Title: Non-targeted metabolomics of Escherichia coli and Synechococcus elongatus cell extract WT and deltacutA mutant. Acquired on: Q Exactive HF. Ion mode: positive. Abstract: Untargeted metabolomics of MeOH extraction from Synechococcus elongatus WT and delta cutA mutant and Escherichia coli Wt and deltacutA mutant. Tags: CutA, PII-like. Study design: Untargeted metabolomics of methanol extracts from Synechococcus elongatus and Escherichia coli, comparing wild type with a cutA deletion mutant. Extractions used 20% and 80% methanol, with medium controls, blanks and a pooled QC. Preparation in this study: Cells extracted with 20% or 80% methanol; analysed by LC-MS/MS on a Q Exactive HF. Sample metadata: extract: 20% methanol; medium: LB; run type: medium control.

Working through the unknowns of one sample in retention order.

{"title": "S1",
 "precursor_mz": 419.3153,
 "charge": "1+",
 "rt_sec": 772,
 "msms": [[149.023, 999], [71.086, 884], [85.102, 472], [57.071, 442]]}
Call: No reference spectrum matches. Formula candidates: C26H43O4+ 0.85. Top candidate: [M+H]+ of C26H42O4. If C26H43O4+: fragments: 149.023 C8H5O3+, 85.102 C6H13+, 71.086 C5H11+, 57.071 C4H9+.

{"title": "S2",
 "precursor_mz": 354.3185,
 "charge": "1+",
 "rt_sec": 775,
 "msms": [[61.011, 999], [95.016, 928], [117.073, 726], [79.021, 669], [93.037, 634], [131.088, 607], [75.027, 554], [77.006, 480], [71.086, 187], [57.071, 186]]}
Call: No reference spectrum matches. Formula: undetermined. By mass alone: 71.086 C5H11+.

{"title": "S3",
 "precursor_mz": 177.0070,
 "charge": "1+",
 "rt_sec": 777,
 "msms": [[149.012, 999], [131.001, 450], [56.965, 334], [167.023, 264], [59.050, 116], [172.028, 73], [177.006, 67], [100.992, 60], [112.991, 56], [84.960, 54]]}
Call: Likely calcium adduct ion: CaC4H9O5+. Confidence 0.97.

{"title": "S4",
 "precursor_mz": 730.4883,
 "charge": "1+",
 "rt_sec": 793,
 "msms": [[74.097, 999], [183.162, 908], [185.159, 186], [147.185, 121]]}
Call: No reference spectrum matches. Formula candidates: C42H68NO9+ 0.39. By mass alone: 74.097 C4H12N+.

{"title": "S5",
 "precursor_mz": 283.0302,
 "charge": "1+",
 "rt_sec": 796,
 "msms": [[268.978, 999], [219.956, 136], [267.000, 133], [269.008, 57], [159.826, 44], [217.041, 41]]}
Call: Likely iron adduct ion: FeC8H19O5S+. Confidence 0.52.

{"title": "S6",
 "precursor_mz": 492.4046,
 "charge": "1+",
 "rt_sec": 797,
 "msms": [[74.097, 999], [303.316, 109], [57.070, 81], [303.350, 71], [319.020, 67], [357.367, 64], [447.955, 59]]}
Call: Best ion formula, uncertain: C30H54NO4+. Confidence 0.66.

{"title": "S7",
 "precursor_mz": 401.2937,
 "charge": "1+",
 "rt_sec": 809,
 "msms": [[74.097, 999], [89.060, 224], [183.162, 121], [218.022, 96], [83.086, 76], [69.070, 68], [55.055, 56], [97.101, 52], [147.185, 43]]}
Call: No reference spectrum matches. Formula: undetermined. By mass alone: 97.101 C7H13+, 89.060 C4H9O2+, 83.086 C6H11+, 74.097 C4H12N+, 69.070 C5H9+. Possible markers: 89.060 (polyethylene glycol unit).

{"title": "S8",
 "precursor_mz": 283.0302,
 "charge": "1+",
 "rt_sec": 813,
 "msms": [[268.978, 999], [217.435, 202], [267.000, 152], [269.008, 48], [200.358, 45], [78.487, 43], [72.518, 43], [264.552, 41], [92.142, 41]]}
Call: Likely iron adduct ion: FeC8H19O5S+. Confidence 0.52.

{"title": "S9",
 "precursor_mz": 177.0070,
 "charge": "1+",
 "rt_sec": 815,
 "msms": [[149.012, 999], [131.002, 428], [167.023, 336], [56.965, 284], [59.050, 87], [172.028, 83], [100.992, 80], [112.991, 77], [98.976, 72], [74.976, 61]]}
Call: Likely calcium adduct ion: CaC4H9O5+. Confidence 0.97.

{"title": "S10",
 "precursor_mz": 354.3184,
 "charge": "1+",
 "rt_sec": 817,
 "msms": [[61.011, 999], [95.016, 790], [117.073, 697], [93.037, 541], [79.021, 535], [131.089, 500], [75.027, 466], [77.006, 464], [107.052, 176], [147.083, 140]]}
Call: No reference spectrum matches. Formula: undetermined.

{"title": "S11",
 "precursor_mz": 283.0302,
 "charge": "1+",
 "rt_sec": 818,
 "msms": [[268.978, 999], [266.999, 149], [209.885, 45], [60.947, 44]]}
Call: Reads as inorganic or metal-containing ion. Confidence 0.65.

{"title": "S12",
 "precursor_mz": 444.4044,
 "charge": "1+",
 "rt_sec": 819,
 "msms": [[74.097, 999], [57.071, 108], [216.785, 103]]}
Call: The ion is C26H54NO4+. A better scan would help confirm this. Confidence 0.93.
Structure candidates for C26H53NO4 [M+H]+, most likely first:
  0.16 (1-hydroxy-3-octadecoxypropan-2-yl) N-butylcarbamate, CCCCCCCCCCCCCCCCCCOCC(CO)OC(=O)NCCCC
  0.84 not listed

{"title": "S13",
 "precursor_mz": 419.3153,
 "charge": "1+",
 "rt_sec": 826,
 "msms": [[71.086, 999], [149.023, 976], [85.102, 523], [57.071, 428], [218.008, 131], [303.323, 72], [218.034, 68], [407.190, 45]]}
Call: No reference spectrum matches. Formula: undetermined. By mass alone: 149.023 C8H5O3+, 85.102 C6H13+. Possible markers: 149.023 (phthalate).

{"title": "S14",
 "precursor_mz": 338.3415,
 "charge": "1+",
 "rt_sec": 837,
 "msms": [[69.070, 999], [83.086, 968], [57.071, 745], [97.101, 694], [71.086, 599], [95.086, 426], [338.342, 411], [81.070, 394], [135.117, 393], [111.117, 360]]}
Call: Fragment formulas: 83.086 C6H11+, 69.070 C5H9+, 57.071 C4H9+. Likely formula C22H43NO ([M+H]+, ion C22H44NO+). Class: Fatty Acyls. Confidence 0.92.

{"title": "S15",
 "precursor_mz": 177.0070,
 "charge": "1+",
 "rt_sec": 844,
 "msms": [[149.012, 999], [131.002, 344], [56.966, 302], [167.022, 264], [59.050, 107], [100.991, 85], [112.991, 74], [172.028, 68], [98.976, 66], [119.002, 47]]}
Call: Likely calcium adduct ion: CaC4H9O5+. Confidence 0.97.

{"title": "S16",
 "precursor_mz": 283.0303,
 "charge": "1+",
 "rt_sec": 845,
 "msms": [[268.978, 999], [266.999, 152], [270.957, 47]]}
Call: Reads as inorganic or metal-containing ion. Confidence 0.80.

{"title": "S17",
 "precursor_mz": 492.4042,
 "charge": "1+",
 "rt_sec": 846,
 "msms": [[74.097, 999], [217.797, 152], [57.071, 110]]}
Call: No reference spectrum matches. Formula candidates: C30H54NO4+ 0.59. Top candidate: [M+H]+ of C30H53NO4. If C30H54NO4+: fragment formulas: 74.097 C4H12N+, 57.071 C4H9+.

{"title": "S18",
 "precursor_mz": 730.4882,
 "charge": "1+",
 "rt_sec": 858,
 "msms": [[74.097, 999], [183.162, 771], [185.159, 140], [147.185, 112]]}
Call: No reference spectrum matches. Formula candidates: C42H68NO9+ 0.52. Top candidate: [M+H]+ of C42H67NO9. By mass alone: 74.097 C4H12N+.

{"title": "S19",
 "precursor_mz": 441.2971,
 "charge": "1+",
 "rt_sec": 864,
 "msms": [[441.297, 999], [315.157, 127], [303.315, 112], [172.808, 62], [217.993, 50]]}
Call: Best ion formula, uncertain: C26H42NaO4+. A better scan would help confirm this.

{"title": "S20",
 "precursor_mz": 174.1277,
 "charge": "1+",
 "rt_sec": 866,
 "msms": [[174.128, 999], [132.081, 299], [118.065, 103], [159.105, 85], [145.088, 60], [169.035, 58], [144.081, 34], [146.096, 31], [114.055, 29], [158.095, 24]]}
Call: Main product ions: 146.096 C10H12N+, 144.081 C10H10N+, 132.081 C9H10N+, 118.065 C8H8N+. Likely 2,2,4-Trimethyl-1,2-dihydroquinoline, CC1=CC(C)(C)Nc2ccccc21 or a close isomer (C12H15N, [M+H]+). Class: Quinolines and derivatives. Confidence 0.74.
Structure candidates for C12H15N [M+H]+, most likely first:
  0.49 2,2,4-Trimethyl-1,2-dihydroquinoline, CC1=CC(C)(C)Nc2ccccc21
  0.51 not listed

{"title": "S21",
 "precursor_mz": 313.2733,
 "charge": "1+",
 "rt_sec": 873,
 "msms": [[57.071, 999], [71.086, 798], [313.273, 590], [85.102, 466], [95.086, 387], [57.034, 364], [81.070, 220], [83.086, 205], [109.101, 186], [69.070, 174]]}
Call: Fragments: 95.086 C7H11+, 85.102 C6H13+, 71.086 C5H11+, 57.071 C4H9+. Probably MG 16:0, C19H38O4, as [M+H-H2O]+. Confidence 0.84.

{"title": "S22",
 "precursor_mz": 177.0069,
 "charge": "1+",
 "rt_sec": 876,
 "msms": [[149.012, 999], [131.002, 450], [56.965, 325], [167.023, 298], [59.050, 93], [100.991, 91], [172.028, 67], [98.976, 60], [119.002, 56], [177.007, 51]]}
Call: Likely calcium adduct ion: CaC4H9O5+. Confidence 0.97.

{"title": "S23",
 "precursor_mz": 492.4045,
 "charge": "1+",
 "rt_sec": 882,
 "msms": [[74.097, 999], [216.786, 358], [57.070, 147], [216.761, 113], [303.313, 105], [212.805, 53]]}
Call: Best ion formula, uncertain: C30H54NO4+. A better scan would help confirm this. Confidence 0.70.

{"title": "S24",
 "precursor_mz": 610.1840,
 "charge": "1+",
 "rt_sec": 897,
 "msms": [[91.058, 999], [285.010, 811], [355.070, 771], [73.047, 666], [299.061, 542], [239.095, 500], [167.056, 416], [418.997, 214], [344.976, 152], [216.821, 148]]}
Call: Reads as siloxane background ion. Confidence 0.95.

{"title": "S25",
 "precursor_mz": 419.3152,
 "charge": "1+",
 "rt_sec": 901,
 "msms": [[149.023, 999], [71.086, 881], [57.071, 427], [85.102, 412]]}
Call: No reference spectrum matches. Formula: undetermined. By mass alone: 149.023 C8H5O3+, 85.102 C6H13+. Possible markers: 149.023 (phthalate).

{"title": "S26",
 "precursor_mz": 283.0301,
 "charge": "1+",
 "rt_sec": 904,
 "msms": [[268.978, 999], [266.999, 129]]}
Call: Reads as inorganic or metal-containing ion. Confidence 0.65.

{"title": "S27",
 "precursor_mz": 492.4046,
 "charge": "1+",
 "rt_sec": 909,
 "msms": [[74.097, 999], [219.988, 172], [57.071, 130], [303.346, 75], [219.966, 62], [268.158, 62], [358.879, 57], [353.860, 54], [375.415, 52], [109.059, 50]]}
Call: Best ion formula, uncertain: C30H54NO4+. Confidence 0.50.

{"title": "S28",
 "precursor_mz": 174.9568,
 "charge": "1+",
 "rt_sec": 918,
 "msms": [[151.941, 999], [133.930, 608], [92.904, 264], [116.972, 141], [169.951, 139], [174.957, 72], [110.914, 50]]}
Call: Reads as inorganic or metal-containing ion. Confidence 0.80.

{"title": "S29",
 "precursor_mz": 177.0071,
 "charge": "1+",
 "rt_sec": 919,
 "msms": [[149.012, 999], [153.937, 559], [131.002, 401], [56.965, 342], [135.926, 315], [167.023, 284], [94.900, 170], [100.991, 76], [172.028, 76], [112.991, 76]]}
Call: Likely calcium adduct ion: CaC4H9O5+. Confidence 0.97.

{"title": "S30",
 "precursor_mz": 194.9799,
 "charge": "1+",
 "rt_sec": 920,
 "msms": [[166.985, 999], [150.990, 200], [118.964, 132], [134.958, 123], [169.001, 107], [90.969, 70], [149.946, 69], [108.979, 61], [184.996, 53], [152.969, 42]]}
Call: Reads as inorganic or metal-containing ion. Confidence 0.80.
